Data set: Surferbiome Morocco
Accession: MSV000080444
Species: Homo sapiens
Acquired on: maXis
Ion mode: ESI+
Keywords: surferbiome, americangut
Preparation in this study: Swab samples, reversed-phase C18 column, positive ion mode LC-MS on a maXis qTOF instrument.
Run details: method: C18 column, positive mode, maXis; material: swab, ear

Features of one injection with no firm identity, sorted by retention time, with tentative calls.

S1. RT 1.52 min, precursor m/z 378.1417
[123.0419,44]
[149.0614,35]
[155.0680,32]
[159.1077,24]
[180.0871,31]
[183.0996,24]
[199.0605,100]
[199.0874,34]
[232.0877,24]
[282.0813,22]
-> Unassigned.

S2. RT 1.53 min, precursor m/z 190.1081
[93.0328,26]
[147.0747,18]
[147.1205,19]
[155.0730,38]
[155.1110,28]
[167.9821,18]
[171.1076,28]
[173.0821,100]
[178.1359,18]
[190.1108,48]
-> Best ion formula, uncertain: C8H16NO4+.

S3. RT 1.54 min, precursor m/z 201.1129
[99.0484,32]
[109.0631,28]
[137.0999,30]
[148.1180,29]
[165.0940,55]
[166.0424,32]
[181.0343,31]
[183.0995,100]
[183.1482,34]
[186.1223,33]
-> Best ion formula, uncertain: C10H17O4+. Much of the strong signal is not assigned to this ion.

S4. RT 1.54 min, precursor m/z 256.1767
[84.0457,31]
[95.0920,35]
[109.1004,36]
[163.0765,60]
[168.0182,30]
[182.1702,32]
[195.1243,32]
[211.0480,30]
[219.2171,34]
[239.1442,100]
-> By mass alone: 84.0457 C4H6NO+.

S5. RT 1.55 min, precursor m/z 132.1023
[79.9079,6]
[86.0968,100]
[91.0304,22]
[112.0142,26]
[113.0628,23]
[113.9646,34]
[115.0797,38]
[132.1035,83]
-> The ion is C6H14NO2+. This scan alone may not settle the call.

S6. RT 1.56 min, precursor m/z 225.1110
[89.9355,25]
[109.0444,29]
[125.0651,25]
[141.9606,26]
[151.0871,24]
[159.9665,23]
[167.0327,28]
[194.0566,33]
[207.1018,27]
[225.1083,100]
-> Neutral losses: H2O to 207.1018.

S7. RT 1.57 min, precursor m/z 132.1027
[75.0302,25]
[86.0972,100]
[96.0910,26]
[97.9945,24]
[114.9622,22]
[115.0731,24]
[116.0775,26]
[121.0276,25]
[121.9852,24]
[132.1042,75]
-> Ion C6H14NO2+, likely [M+H]+ of C6H13NO2; structure open.

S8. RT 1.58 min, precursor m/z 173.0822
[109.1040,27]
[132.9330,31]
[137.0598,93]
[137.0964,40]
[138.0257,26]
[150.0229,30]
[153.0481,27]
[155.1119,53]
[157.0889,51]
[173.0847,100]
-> Neutral losses: 2 H2O to 137.0598.
